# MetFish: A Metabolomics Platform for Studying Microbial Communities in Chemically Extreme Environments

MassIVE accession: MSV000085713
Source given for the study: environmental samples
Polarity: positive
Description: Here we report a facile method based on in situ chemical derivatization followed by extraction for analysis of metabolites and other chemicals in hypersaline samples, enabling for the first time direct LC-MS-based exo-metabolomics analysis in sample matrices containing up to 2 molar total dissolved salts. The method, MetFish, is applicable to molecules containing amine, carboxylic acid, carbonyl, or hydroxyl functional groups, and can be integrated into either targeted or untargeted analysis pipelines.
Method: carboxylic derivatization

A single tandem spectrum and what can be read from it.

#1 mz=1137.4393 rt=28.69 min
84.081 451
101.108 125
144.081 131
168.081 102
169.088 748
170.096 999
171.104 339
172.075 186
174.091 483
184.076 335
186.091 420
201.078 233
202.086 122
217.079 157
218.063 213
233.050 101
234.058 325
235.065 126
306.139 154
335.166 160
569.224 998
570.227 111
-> Possibly a dimer of the ion at 569.224. By mass alone: 144.081 C10H10N+, 101.108 C5H13N2+, 84.081 C5H10N+. Commonly read as 84.081 (lysine or pipecolate immonium), though other structures fit. No formula scored well. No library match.
